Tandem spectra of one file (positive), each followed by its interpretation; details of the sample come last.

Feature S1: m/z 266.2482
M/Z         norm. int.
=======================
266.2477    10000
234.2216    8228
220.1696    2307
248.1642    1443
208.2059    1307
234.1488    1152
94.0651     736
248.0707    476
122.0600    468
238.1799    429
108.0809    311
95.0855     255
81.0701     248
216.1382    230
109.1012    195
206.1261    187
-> Precursor loses CH4O to 234.2216. Fragments with one fitting formula: 94.0651 C6H8N+. Ranked ion formulas (unconfirmed): C17H32NO+ (51% of fragment height). Retention 540 s.

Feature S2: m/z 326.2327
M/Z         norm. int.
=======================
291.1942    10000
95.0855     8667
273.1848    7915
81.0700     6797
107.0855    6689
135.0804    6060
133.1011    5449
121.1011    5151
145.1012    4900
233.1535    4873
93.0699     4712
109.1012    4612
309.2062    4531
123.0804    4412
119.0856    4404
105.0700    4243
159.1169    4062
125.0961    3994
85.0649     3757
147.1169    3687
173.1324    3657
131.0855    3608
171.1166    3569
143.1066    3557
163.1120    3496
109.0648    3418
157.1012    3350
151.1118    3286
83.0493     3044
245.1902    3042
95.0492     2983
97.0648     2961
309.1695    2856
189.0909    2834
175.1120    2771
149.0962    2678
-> Likely formula C18H28O4 ([M+NH4]+, ion C18H32NO4+). Retention 542 s.
Peak formulas, by exact mass: 81.0700: C6H9+; 83.0493: C5H7O+; 85.0649: C5H9O+; 93.0699: C7H9+; 95.0492: C6H7O+; 95.0855: C7H11+; 97.0648: C6H9O+; 105.0700: C8H9+; 107.0855: C8H11+; 109.0648: C7H9O+; 109.1012: C8H13+; 119.0856: C9H11+; 123.0804: C8H11O+; 125.0961: C8H13O+; 131.0855: C10H11+; 133.1011: C10H13+; 135.0804: C9H11O+; 143.1066: C8H15O2+; 145.1012: C11H13+; 147.1169: C11H15+; 149.0962: C10H13O+; 151.1118: C10H15O+; 157.1012: C12H13+; 159.1169: C12H15+; 163.1120: C11H15O+; 171.1166: C13H15+; 173.1324: C13H17+; 175.1120: C12H15O+; 233.1535: C15H21O2+; 245.1902: C17H25O+; 273.1848: C18H25O2+; 309.2062: C18H29O4+

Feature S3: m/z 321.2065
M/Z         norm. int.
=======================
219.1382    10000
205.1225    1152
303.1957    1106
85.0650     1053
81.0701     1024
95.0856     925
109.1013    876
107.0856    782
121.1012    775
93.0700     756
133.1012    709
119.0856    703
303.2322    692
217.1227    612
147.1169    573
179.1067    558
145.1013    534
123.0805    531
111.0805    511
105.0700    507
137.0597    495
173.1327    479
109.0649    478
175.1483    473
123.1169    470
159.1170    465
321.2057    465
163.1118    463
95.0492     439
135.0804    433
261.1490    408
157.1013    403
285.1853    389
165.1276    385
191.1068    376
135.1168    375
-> Likely formula C19H28O4 ([M+H]+, ion C19H29O4+). A better scan would help confirm this. Retention 555 s.
Peak formulas, by exact mass: 81.0701: C6H9+; 85.0650: C5H9O+; 93.0700: C7H9+; 95.0492: C6H7O+; 95.0856: C7H11+; 105.0700: C8H9+; 107.0856: C8H11+; 109.0649: C7H9O+; 109.1013: C8H13+; 111.0805: C7H11O+; 119.0856: C9H11+; 123.0805: C8H11O+; 123.1169: C9H15+; 133.1012: C10H13+; 135.0804: C9H11O+; 137.0597: C8H9O2+; 145.1013: C11H13+; 147.1169: C11H15+; 157.1013: C12H13+; 159.1170: C12H15+; 163.1118: C11H15O+; 173.1327: C13H17+; 175.1483: C13H19+; 179.1067: C11H15O2+; 205.1225: C13H17O2+; 217.1227: C14H17O2+; 219.1382: C14H19O2+; 261.1490: C16H21O3+; 303.1957: C19H27O3+; 321.2057: C19H29O4+ (precursor)

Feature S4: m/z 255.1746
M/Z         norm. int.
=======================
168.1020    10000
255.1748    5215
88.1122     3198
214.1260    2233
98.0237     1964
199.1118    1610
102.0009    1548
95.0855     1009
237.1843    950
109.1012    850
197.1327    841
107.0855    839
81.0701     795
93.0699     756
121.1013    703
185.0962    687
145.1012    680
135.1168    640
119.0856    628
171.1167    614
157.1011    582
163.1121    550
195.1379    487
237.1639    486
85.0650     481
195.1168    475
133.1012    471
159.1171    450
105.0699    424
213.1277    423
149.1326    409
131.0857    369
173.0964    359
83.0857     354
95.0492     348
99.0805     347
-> Ion formula probably C18H23O+. Some main peaks are unassigned, so the spectrum may be mixed. Retention 565 s.

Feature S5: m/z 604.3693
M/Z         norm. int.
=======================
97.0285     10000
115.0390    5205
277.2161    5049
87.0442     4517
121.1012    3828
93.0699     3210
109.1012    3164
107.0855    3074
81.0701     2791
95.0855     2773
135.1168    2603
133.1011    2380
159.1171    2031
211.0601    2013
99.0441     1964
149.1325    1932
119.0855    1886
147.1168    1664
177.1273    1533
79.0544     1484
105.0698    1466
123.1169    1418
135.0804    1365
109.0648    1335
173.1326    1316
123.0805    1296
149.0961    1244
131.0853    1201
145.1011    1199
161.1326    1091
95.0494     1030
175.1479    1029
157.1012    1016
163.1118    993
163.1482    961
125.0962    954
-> Ion formula probably C30H54NO11+. Retention 570 s.
Peak formulas, by exact mass: 79.0544: C6H7+; 81.0701: C6H9+; 87.0442: C4H7O2+; 93.0699: C7H9+; 95.0494: C6H7O+; 95.0855: C7H11+; 97.0285: C5H5O2+; 99.0441: C5H7O2+; 105.0698: C8H9+; 107.0855: C8H11+; 109.0648: C7H9O+; 109.1012: C8H13+; 115.0390: C5H7O3+; 119.0855: C9H11+; 123.0805: C8H11O+; 123.1169: C9H15+; 125.0962: C8H13O+; 131.0853: C10H11+; 133.1011: C10H13+; 135.0804: C9H11O+; 135.1168: C10H15+; 145.1011: C11H13+; 147.1168: C11H15+; 149.0961: C10H13O+; 149.1325: C11H17+; 157.1012: C12H13+; 159.1171: C12H15+; 161.1326: C12H17+; 163.1118: C11H15O+; 163.1482: C12H19+; 173.1326: C13H17+; 175.1479: C13H19+; 177.1273: C12H17O+; 211.0601: C10H11O5+; 277.2161: C18H29O2+

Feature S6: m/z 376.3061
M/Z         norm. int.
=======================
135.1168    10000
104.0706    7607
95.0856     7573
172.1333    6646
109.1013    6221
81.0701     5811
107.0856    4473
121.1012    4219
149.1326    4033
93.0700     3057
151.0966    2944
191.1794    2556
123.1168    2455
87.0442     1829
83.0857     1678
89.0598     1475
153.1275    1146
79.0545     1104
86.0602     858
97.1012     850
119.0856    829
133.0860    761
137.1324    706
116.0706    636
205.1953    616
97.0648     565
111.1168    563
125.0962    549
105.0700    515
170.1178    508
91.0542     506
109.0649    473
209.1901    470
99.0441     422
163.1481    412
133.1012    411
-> Ion formula probably C20H42NO5+. Retention 582 s.
Peak formulas, by exact mass: 79.0545: C6H7+; 81.0701: C6H9+; 83.0857: C6H11+; 87.0442: C4H7O2+; 91.0542: C7H7+; 93.0700: C7H9+; 95.0856: C7H11+; 97.0648: C6H9O+; 97.1012: C7H13+; 99.0441: C5H7O2+; 105.0700: C8H9+; 107.0856: C8H11+; 109.0649: C7H9O+; 109.1013: C8H13+; 111.1168: C8H15+; 119.0856: C9H11+; 123.1168: C9H15+; 125.0962: C8H13O+; 133.1012: C10H13+; 135.1168: C10H15+; 137.1324: C10H17+; 149.1326: C11H17+; 151.0966: C6H15O4+; 153.1275: C10H17O+; 163.1481: C12H19+; 170.1178: C9H16NO2+; 172.1333: C9H18NO2+; 191.1794: C14H23+; 205.1953: C15H25+

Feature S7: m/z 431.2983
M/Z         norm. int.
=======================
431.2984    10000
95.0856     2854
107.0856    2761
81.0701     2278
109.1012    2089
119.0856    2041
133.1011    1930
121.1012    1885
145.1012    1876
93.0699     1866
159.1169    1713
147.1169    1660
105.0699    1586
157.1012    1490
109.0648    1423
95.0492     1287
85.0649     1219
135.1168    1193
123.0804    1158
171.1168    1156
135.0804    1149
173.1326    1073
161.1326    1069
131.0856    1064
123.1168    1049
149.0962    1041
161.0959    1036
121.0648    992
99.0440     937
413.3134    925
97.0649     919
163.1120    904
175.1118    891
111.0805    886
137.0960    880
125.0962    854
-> [M+Na]+ of C21H44O7; best candidate, uncertain: CCCCCCCCCOCCOCCOCCOCCOCCOCCO. Class: Organooxygen compounds. This ion alone may not settle the call. Retention 604 s.
Peak formulas, by exact mass: 81.0701: C6H9+; 85.0649: C5H9O+; 93.0699: C7H9+; 95.0492: C6H7O+; 95.0856: C7H11+; 97.0649: C6H9O+; 99.0440: C5H7O2+; 105.0699: C8H9+; 107.0856: C8H11+; 109.0648: C7H9O+; 109.1012: C8H13+; 111.0805: C7H11O+; 119.0856: C9H11+; 121.0648: C8H9O+; 123.0804: C8H11O+; 123.1168: C9H15+; 125.0962: C8H13O+; 131.0856: C10H11+; 133.1011: C10H13+; 135.0804: C9H11O+; 135.1168: C10H15+; 137.0960: C9H13O+; 145.1012: C11H13+; 147.1169: C11H15+; 149.0962: C10H13O+; 157.1012: C12H13+; 159.1169: C12H15+; 161.0959: C11H13O+; 161.1326: C12H17+; 163.1120: C11H15O+; 171.1168: C13H15+; 173.1326: C13H17+; 175.1118: C12H15O+; 431.2984: C21H44NaO7+ (precursor)

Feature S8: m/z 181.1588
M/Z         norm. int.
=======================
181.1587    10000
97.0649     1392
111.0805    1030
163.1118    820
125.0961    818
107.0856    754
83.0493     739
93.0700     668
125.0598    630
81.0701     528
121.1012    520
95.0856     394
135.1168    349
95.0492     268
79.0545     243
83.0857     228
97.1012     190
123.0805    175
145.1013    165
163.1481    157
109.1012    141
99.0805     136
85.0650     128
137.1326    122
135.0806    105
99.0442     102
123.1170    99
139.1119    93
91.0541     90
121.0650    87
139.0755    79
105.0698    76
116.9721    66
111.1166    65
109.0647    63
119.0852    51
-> Likely formula C12H20O ([M+H]+, ion C12H21O+). Retention 609 s.
Peak formulas, by exact mass: 79.0545: C6H7+; 81.0701: C6H9+; 83.0493: C5H7O+; 83.0857: C6H11+; 85.0650: C5H9O+; 91.0541: C7H7+; 93.0700: C7H9+; 95.0492: C6H7O+; 95.0856: C7H11+; 97.0649: C6H9O+; 97.1012: C7H13+; 99.0805: C6H11O+; 107.0856: C8H11+; 109.0647: C7H9O+; 109.1012: C8H13+; 111.0805: C7H11O+; 111.1166: C8H15+; 123.0805: C8H11O+; 123.1170: C9H15+; 125.0961: C8H13O+; 135.1168: C10H15+; 137.1326: C10H17+; 139.1119: C9H15O+; 163.1481: C12H19+; 181.1587: C12H21O+ (precursor)

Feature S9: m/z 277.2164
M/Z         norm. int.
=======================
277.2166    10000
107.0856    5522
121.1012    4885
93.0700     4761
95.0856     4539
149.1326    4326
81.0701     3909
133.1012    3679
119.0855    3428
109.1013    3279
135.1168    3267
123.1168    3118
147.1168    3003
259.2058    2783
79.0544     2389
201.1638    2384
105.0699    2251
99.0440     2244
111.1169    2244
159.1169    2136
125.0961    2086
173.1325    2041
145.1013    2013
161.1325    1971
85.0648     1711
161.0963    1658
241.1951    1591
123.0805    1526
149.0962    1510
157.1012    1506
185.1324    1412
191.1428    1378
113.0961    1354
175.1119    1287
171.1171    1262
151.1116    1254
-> The ion is C18H29O2+. A better scan would help confirm this. Retention 643 s.
Peak formulas, by exact mass: 79.0544: C6H7+; 81.0701: C6H9+; 85.0648: C5H9O+; 93.0700: C7H9+; 95.0856: C7H11+; 99.0440: C5H7O2+; 105.0699: C8H9+; 107.0856: C8H11+; 109.1013: C8H13+; 111.1169: C8H15+; 113.0961: C7H13O+; 119.0855: C9H11+; 123.0805: C8H11O+; 123.1168: C9H15+; 125.0961: C8H13O+; 133.1012: C10H13+; 135.1168: C10H15+; 145.1013: C11H13+; 147.1168: C11H15+; 149.0962: C10H13O+; 149.1326: C11H17+; 151.1116: C10H15O+; 159.1169: C12H15+; 161.0963: C11H13O+; 161.1325: C12H17+; 173.1325: C13H17+; 175.1119: C12H15O+; 191.1428: C13H19O+; 201.1638: C15H21+; 241.1951: C18H25+; 259.2058: C18H27O+; 277.2166: C18H29O2+ (precursor)

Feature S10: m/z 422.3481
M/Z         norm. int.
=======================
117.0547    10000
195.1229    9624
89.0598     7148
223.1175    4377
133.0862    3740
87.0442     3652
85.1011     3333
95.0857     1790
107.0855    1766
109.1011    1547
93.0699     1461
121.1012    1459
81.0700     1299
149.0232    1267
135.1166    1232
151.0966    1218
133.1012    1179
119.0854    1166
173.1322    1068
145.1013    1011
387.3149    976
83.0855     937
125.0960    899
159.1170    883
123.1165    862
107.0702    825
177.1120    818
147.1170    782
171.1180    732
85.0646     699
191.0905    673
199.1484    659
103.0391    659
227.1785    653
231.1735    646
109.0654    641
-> Likely formula C22H44O6 ([M+NH4]+, ion C22H48NO6+). Retention 675 s.
Ranked candidates for C22H44O6 [M+NH4]+: 0.07 methyl 2-[2-[2-(2-tridecoxyethoxy)ethoxy]ethoxy]acetate, CCCCCCCCCCCCCOCCOCCOCCOCC(=O)OC; 0.05 methyl 3-[2-[2-(2-dodecoxyethoxy)ethoxy]ethoxy]propanoate, CCCCCCCCCCCCOCCOCCOCCOCCC(=O)OC; 0.88 not listed
Peak formulas, by exact mass: 81.0700: C6H9+; 83.0855: C6H11+; 85.0646: C5H9O+; 85.1011: C6H13+; 87.0442: C4H7O2+; 93.0699: C7H9+; 95.0857: C7H11+; 103.0391: C4H7O3+; 107.0702: C4H11O3+; 107.0855: C8H11+; 109.0654: C7H9O+; 109.1011: C8H13+; 117.0547: C5H9O3+; 119.0854: C9H11+; 123.1165: C9H15+; 125.0960: C8H13O+; 133.1012: C10H13+; 135.1166: C10H15+; 145.1013: C11H13+; 147.1170: C11H15+; 151.0966: C6H15O4+; 159.1170: C12H15+; 173.1322: C13H17+; 191.0905: C8H15O5+; 195.1229: C8H19O5+; 199.1484: C15H19+; 223.1175: C9H19O6+; 227.1785: C17H23+; 231.1735: C16H23O+

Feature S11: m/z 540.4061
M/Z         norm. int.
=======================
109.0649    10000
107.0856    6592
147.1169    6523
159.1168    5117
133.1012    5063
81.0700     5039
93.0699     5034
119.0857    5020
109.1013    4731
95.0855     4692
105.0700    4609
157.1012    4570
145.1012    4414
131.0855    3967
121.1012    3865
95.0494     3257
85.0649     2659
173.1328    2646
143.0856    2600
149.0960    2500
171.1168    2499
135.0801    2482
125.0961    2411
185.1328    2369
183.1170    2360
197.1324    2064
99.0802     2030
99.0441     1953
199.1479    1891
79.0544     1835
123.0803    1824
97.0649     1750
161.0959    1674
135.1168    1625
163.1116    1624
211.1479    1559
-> Ranked ion formulas (unconfirmed): C34H54NO4+ (100% of fragment height). Assuming C34H54NO4+: fragments: 211.1479 C16H19+, 199.1479 C15H19+, 197.1324 C15H17+, 185.1328 C14H17+, 183.1170 C14H15+, 173.1328 C13H17+, 171.1168 C13H15+, 163.1116 C11H15O+, 161.0959 C11H13O+, 159.1168 C12H15+, 157.1012 C12H13+, 149.0960 C10H13O+, 147.1169 C11H15+, 145.1012 C11H13+, 143.0856 C11H11+, 135.1168 C10H15+, 135.0801 C9H11O+, 133.1012 C10H13+, 131.0855 C10H11+, 125.0961 C8H13O+, 123.0803 C8H11O+, 119.0857 C9H11+, 109.1013 C8H13+, 109.0649 C7H9O+, 107.0856 C8H11+, 105.0700 C8H9+, 99.0802 C6H11O+, 99.0441 C5H7O2+, 97.0649 C6H9O+, 95.0855 C7H11+, 95.0494 C6H7O+, 93.0699 C7H9+, 85.0649 C5H9O+, 81.0700 C6H9+, 79.0544 C6H7+. Retention 685 s.

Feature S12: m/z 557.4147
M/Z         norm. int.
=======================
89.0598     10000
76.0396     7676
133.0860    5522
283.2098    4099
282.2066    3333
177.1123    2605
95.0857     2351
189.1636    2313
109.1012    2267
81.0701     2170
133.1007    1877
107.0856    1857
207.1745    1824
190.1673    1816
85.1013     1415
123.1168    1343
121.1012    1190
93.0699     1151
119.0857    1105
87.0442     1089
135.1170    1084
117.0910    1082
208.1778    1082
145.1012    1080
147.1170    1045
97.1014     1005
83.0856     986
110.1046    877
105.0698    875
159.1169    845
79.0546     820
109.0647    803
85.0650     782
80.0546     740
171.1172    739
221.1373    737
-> Fragments with one fitting formula: 171.1172 C13H15+, 159.1169 C12H15+, 147.1170 C11H15+, 145.1012 C11H13+, 135.1170 C10H15+, 133.1007 C10H13+, 133.0860 C6H13O3+, 123.1168 C9H15+, 119.0857 C9H11+, 117.0910 C6H13O2+, 109.1012 C8H13+, 109.0647 C7H9O+, 107.0856 C8H11+, 105.0698 C8H9+, 97.1014 C7H13+, 95.0857 C7H11+, 93.0699 C7H9+, 89.0598 C4H9O2+, 87.0442 C4H7O2+, 85.1013 C6H13+, 85.0650 C5H9O+, 83.0856 C6H11+, 81.0701 C6H9+, 79.0546 C6H7+, 76.0396 C2H6NO2+. Commonly read as 133.0860 (polyethylene glycol unit), 89.0598 (polyethylene glycol unit), though other structures fit. Ranked ion formulas (unconfirmed): C30H57N2O7+ (94% of fragment height). Retention 703 s.

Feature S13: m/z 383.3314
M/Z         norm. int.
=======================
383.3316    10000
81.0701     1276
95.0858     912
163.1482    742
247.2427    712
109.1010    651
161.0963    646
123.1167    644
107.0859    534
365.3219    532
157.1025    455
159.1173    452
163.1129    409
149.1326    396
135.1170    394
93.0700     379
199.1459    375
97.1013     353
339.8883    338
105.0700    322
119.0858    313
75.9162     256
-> Likely formula C27H42O ([M+H]+, ion C27H43O+). Class: Steroids and steroid derivatives. Retention 712 s.
Ranked candidates for C27H42O [M+H]+: 0.30 CC(C)CCCC(C)C1CCC2C3=CC=C4CC(=O)CCC4(C)C3CCC21C; 0.70 not listed
Peak formulas, by exact mass: 81.0701: C6H9+; 93.0700: C7H9+; 95.0858: C7H11+; 97.1013: C7H13+; 105.0700: C8H9+; 107.0859: C8H11+; 109.1010: C8H13+; 119.0858: C9H11+; 123.1167: C9H15+; 135.1170: C10H15+; 149.1326: C11H17+; 159.1173: C12H15+; 161.0963: C11H13O+; 163.1482: C12H19+; 247.2427: C18H31+; 383.3316: C27H43O+ (precursor)

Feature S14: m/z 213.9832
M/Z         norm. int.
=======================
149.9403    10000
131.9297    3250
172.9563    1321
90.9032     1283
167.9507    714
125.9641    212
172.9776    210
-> Reads as inorganic or metal-containing ion. Retention 789 s.

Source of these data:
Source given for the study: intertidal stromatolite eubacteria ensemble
Acquired on: Q Exactive
Material: pool water (dissolved organic matter)
Setting: stromatolite barrage pool
Method: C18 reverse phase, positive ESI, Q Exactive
Site: S10
Title: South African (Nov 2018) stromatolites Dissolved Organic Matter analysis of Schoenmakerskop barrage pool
